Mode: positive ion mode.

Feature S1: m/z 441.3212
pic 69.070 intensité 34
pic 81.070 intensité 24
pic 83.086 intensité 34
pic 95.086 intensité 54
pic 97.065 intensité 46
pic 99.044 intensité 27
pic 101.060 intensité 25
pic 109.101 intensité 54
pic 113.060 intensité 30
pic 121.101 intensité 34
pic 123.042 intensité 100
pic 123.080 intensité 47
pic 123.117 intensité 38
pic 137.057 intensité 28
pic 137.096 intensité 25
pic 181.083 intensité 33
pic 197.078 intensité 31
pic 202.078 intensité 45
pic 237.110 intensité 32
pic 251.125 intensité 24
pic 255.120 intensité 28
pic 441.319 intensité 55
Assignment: Tentative composition C25H45O6+. RT 685 s.
Peaks:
  69.070 = C5H9+
  81.070 = C6H9+
  83.086 = C6H11+
  95.086 = C7H11+
  97.065 = C6H9O+
  99.044 = C5H7O2+
  101.060 = C5H9O2+
  109.101 = C8H13+
  113.060 = C6H9O2+
  123.117 = C9H15+
  441.319 = C25H45O6+ precursor

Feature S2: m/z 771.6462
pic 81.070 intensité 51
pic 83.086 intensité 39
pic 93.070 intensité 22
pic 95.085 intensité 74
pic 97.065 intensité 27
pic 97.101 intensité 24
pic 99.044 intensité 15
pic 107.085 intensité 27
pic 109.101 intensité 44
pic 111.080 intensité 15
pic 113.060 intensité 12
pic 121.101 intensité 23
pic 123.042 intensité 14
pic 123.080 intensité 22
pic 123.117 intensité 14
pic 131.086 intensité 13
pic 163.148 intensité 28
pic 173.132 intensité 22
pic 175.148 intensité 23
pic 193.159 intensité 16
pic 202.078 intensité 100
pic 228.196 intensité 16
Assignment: Small ions: 173.132 C13H17+, 163.148 C12H19+, 131.086 C10H11+, 123.117 C9H15+, 113.060 C6H9O2+, 111.080 C7H11O+, 109.101 C8H13+, 107.085 C8H11+, 99.044 C5H7O2+, 97.101 C7H13+, 97.065 C6H9O+, 95.085 C7H11+, 93.070 C7H9+, 83.086 C6H11+, 81.070 C6H9+. RT 686 s.

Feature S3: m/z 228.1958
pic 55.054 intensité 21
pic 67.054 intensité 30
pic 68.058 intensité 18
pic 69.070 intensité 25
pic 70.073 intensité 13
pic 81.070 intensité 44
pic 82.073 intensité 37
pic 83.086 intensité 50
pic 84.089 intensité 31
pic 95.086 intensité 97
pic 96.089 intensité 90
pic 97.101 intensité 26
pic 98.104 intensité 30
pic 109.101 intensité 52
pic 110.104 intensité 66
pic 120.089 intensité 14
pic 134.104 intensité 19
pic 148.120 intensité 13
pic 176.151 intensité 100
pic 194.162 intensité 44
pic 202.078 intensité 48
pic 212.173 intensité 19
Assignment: Tentative composition C13H26NO2+. Much of the strong signal is not assigned to this ion. RT 686 s.

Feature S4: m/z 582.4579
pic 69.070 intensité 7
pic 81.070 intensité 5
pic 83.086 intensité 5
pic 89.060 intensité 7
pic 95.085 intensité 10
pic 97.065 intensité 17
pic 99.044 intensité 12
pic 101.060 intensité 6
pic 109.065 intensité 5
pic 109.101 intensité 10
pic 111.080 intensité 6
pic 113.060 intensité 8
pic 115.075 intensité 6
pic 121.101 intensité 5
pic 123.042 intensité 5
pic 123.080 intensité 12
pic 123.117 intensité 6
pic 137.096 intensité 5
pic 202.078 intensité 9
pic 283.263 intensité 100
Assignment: Ranked ion formulas (unconfirmed): C30H64NO9+ (score 0.57, explains 96%). The first would be C30H60O9 as [M+NH4]+. Under C30H64NO9+: assigned ions: 283.263 C18H35O2+, 123.117 C9H15+, 115.075 C6H11O2+, 113.060 C6H9O2+, 111.080 C7H11O+, 109.101 C8H13+, 109.065 C7H9O+, 101.060 C5H9O2+, 99.044 C5H7O2+, 97.065 C6H9O+, 95.085 C7H11+, 89.060 C4H9O2+, 83.086 C6H11+, 81.070 C6H9+, 69.070 C5H9+. RT 688 s.

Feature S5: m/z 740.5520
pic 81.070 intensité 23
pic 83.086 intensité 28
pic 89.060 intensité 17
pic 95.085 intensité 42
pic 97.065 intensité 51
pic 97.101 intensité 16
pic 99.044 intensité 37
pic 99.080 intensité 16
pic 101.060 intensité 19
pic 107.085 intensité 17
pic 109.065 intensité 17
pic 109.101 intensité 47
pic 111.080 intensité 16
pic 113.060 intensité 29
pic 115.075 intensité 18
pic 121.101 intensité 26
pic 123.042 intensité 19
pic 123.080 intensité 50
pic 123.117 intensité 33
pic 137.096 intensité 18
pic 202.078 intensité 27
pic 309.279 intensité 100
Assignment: Ranked ion formulas (unconfirmed): C38H78NO12+ (score 0.80, explains 96%). Under C38H78NO12+: fragments: 309.279 C20H37O2+, 123.117 C9H15+, 115.075 C6H11O2+, 113.060 C6H9O2+, 111.080 C7H11O+, 109.101 C8H13+, 109.065 C7H9O+, 107.085 C8H11+, 101.060 C5H9O2+, 99.080 C6H11O+, 99.044 C5H7O2+, 97.101 C7H13+, 97.065 C6H9O+, 95.085 C7H11+, 89.060 C4H9O2+, 83.086 C6H11+, 81.070 C6H9+. RT 689 s.

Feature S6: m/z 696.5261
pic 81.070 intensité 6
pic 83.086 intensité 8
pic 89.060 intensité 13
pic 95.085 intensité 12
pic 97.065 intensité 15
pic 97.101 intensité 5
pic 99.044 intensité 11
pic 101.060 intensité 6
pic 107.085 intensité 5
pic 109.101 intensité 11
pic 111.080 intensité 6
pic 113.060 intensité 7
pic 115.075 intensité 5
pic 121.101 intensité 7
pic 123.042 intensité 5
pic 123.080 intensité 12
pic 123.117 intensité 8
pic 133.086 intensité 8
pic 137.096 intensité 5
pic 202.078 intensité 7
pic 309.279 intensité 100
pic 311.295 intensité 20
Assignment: Tentatively CCCCCCCCC=CCCCCCCCC(=O)OCCOCCOCCOCCOCCOCCOCCOCCOCCO or a related isomer (C36H70O11, [M+NH4]+). RT 690 s.
Peaks:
  81.070 = C6H9+
  83.086 = C6H11+
  89.060 = C4H9O2+
  95.085 = C7H11+
  97.065 = C6H9O+
  97.101 = C7H13+
  99.044 = C5H7O2+
  101.060 = C5H9O2+
  107.085 = C8H11+
  109.101 = C8H13+
  111.080 = C7H11O+
  113.060 = C6H9O2+
  115.075 = C6H11O2+
  123.117 = C9H15+
  133.086 = C6H13O3+
  309.279 = C20H37O2+
  311.295 = C20H39O2+
Candidates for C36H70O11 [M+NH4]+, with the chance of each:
  0.35 CCCCCCCCC=CCCCCCCCC(=O)OCCOCCOCCOCCOCCOCCOCCOCCOCCO
  0.65 something else

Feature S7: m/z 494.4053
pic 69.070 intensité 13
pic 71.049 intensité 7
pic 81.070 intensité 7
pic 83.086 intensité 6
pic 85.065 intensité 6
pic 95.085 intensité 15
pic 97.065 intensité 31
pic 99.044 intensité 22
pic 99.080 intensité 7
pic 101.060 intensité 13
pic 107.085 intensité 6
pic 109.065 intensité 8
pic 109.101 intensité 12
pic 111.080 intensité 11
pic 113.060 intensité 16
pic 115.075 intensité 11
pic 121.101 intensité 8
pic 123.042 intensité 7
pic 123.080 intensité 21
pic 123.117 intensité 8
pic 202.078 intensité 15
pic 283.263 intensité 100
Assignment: Tentative composition C26H56NO7+. This spectrum alone may not be enough to confirm it. RT 690 s.
Peaks:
  69.070 = C5H9+
  71.049 = C4H7O+
  81.070 = C6H9+
  83.086 = C6H11+
  85.065 = C5H9O+
  95.085 = C7H11+
  97.065 = C6H9O+
  99.044 = C5H7O2+
  99.080 = C6H11O+
  101.060 = C5H9O2+
  107.085 = C8H11+
  109.065 = C7H9O+
  109.101 = C8H13+
  111.080 = C7H11O+
  113.060 = C6H9O2+
  115.075 = C6H11O2+
  123.117 = C9H15+

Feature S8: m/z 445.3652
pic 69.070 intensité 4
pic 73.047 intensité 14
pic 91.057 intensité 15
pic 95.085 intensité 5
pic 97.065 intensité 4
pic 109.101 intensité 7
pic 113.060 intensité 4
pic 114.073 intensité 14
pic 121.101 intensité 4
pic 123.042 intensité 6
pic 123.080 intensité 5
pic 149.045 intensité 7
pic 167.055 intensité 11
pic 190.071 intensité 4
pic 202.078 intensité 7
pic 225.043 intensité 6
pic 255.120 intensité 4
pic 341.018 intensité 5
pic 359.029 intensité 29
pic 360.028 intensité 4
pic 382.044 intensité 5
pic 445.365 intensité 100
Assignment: Ion formula C27H50NaO3+; adduct and structure open. Another ion of the same compound would help confirm this. RT 696 s.

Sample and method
MS platform: Orbitrap Exploris 120
Preparation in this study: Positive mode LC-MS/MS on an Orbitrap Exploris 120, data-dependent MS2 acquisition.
Material: marine dissolved organic matter
Method: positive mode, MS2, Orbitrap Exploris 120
Dataset: DOM Interlab LCMS Study - Lab 19
Keywords: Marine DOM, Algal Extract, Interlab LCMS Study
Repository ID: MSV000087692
